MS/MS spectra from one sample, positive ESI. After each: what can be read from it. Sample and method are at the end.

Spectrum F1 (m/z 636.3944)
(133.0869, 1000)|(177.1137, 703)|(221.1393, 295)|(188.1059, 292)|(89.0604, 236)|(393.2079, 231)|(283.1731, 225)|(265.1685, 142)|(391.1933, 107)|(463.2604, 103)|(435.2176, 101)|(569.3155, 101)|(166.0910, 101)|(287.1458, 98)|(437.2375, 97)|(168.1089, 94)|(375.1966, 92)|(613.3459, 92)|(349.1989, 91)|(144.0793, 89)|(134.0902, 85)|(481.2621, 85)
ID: Best ion formula, uncertain: C31H58NO12+. Elutes at 208 s.
Peaks: 89.0604 = C4H9O2+; 133.0869 = C6H13O3+; 144.0793 = C10H10N+; 177.1137 = C8H17O4+; 188.1059 = C12H14NO+; 221.1393 = C10H21O5+; 283.1731 = C12H27O7+; 375.1966 = C18H31O8+; 391.1933 = C18H31O9+; 393.2079 = C18H33O9+; 435.2176 = C20H35O10+; 437.2375 = C20H37O10+ (loss of C11H21NO2); 481.2621 = C22H41O11+ (loss of C9H17NO)

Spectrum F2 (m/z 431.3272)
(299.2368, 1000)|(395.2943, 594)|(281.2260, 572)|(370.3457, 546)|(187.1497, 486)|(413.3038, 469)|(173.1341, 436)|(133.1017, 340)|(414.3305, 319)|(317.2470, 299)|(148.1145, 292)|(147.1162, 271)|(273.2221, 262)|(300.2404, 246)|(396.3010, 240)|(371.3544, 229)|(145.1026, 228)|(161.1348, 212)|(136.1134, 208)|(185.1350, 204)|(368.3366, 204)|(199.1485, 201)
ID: Best ion formula, uncertain: C26H43N2O3+. This ion alone may not settle the call. Elutes at 489 s.
Peaks: 133.1017 = C10H13+; 136.1134 = C9H14N+; 145.1026 = C11H13+; 147.1162 = C11H15+; 173.1341 = C13H17+; 187.1497 = C14H19+; 199.1485 = C15H19+; 273.2221 = C19H29O+ (loss of C7H14N2O2); 281.2260 = C21H29+ (loss of C5H14N2O3); 299.2368 = C21H31O+ (loss of C5H12N2O2); 317.2470 = C21H33O2+ (loss of C5H10N2O)

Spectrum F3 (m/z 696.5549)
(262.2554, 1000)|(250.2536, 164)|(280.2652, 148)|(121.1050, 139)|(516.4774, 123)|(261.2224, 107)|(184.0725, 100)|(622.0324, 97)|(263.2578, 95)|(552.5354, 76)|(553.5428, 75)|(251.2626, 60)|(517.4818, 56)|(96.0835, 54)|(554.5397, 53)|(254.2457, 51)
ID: Best ion formula, uncertain: C39H74N3O7+. This ion alone may not settle the call. Elutes at 847 s.
Peaks: 184.0725 = C7H10N3O3+; 250.2536 = C17H32N+; 254.2457 = C16H32NO+; 261.2224 = C18H29O+; 262.2554 = C18H32N+; 280.2652 = C18H34NO+; 552.5354 = C35H70NO3+ (loss of C4H4N2O4); 553.5428 = C38H69N2+ (loss of CH5NO7); 554.5397 = C37H68N3+ (loss of C2H6O7)

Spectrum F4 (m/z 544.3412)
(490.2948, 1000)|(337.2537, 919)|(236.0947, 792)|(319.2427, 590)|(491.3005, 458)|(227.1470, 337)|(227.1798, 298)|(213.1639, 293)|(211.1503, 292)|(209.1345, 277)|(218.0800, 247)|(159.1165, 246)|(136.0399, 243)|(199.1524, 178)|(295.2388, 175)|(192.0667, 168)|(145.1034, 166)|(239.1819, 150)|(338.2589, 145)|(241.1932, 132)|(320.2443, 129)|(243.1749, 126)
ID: Tentatively the lipid LPC 20:4 (C28H50NO7P, [M+H]+). This scan alone may not settle the call. Elutes at 304 s.
Peaks: 136.0399 = C7H6NO2+; 159.1165 = C12H15+; 192.0667 = C10H10NO3+; 209.1345 = C16H17+; 211.1503 = C16H19+; 213.1639 = C16H21+; 227.1798 = C17H23+; 239.1819 = C18H23+; 241.1932 = C18H25+; 243.1749 = C17H23O+; 490.2948 = C24H45NO7P+ (loss of C4H6)

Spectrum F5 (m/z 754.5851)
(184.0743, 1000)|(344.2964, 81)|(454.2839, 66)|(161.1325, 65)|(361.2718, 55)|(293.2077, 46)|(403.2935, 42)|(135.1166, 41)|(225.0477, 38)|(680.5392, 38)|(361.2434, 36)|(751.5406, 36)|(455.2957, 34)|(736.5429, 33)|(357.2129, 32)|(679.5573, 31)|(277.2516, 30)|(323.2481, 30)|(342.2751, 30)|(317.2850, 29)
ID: Best ion formula, uncertain: C42H81N3O6P+. Elutes at 830 s.
Peaks: 135.1166 = C10H15+; 161.1325 = C12H17+; 344.2964 = C23H38NO+; 454.2839 = C23H41N3O4P+

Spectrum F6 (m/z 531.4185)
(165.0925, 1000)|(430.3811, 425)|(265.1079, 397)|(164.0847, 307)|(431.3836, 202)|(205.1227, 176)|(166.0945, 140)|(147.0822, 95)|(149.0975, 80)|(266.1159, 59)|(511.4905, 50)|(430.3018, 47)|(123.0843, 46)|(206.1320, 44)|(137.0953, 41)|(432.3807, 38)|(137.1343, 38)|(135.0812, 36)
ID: Best ion formula, uncertain: C32H60KO3+. This ion alone may not settle the call. Elutes at 943 s.

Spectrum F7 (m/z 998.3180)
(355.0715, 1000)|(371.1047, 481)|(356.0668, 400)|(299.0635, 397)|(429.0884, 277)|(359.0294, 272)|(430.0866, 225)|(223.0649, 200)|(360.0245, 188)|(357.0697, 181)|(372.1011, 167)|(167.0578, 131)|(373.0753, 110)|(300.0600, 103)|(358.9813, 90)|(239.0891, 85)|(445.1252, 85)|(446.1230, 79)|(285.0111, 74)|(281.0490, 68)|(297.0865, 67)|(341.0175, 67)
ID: Likely siloxane background ion. Elutes at 983 s.

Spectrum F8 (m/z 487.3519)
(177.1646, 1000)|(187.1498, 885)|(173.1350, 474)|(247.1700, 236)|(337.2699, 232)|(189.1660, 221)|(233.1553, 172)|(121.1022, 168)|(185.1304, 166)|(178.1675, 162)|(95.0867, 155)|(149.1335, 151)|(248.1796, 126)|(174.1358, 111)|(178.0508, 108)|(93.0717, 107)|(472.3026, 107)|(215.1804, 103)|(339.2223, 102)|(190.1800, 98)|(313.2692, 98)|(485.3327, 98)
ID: Best ion formula, uncertain: C29H47N2O4+. This ion alone may not settle the call. Elutes at 438 s.
Peaks: 93.0717 = C7H9+; 95.0867 = C7H11+; 121.1022 = C9H13+; 149.1335 = C11H17+; 177.1646 = C13H21+; 178.0508 = C9H8NO3+; 187.1498 = C14H19+; 190.1800 = C10H24NO2+; 215.1804 = C16H23+; 233.1553 = C15H21O2+; 247.1700 = C16H23O2+; 337.2699 = C21H37O3+ (loss of C8H10N2O)

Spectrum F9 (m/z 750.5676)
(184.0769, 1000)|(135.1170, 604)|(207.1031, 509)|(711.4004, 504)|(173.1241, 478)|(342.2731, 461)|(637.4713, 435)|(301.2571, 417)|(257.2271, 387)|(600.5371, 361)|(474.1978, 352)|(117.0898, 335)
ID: Best ion formula, uncertain: C40H81NO9P+. This scan alone may not settle the call. Elutes at 879 s.
Peaks: 117.0898 = C6H13O2+; 135.1170 = C10H15+; 184.0769 = C12H10NO+; 207.1031 = C12H15O3+; 257.2271 = C19H29+; 600.5371 = C39H70NO3+ (loss of CH11O6P)

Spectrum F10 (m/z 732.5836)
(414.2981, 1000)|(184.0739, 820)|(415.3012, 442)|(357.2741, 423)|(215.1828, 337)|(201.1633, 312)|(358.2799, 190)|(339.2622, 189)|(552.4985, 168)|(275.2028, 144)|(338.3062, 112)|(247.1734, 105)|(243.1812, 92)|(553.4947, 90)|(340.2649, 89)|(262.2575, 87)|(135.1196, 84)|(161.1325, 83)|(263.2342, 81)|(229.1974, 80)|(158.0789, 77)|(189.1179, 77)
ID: Tentatively the lipid PC O-33:1 (C41H82NO7P, [M+H]+). This scan alone may not settle the call. Elutes at 806 s.
Peaks: 161.1325 = C12H17+; 201.1633 = C15H21+; 229.1974 = C17H25+; 263.2342 = C18H31O+; 275.2028 = C18H27O2+; 338.3062 = C21H40NO2+; 339.2622 = C17H40O4P+; 414.2981 = C19H45NO6P+; 552.4985 = C34H66NO4+ (loss of C7H17O3P)

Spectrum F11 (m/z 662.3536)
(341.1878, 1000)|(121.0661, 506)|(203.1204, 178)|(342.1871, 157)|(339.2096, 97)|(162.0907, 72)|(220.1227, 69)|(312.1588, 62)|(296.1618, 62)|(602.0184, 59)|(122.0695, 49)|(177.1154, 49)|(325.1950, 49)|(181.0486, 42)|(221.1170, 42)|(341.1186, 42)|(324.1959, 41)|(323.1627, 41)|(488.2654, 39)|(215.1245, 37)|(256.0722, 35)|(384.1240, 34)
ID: Best ion formula, uncertain: C41H48N3O5+. Elutes at 302 s.
Peaks: 121.0661 = C8H9O+; 162.0907 = C10H12NO+; 181.0486 = C9H9O4+; 221.1170 = C13H17O3+; 324.1959 = C21H26NO2+; 325.1950 = C25H25+; 341.1186 = C23H17O3+; 342.1871 = C24H24NO+

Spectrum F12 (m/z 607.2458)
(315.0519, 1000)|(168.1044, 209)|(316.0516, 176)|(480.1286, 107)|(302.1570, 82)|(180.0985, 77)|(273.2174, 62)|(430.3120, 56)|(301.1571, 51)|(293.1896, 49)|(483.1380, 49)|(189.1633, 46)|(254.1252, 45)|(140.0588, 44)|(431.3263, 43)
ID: Best ion formula, uncertain: C36H35N2O7+. This ion alone may not settle the call. Elutes at 230 s.
Peaks: 189.1633 = C14H21+; 254.1252 = C9H20NO7+; 293.1896 = C21H25O+; 483.1380 = C29H23O7+ (loss of C7H12N2)

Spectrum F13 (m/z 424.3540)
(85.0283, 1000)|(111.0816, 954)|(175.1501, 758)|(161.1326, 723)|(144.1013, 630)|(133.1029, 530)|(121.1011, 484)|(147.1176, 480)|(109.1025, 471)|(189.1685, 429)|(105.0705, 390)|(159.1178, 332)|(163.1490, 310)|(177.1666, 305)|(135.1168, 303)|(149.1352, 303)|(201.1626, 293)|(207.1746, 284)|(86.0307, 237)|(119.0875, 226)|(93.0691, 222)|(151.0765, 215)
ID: Best ion formula, uncertain: C29H46NO+. Elutes at 454 s.
Peaks: 93.0691 = C7H9+; 105.0705 = C8H9+; 109.1025 = C8H13+; 111.0816 = C7H11O+; 121.1011 = C9H13+; 133.1029 = C10H13+; 135.1168 = C10H15+; 147.1176 = C11H15+; 159.1178 = C12H15+; 161.1326 = C12H17+; 163.1490 = C12H19+; 175.1501 = C13H19+; 201.1626 = C15H21+; 207.1746 = C14H23O+

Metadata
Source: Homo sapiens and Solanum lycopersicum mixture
Instrument: maXis
Study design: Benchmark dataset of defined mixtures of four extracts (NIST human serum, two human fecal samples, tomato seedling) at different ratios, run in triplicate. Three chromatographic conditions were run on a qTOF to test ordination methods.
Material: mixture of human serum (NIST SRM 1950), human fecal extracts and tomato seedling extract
Serum percent: 50
Extract: 70/30 methanol/water, SPE Oasis HLB
Dataset: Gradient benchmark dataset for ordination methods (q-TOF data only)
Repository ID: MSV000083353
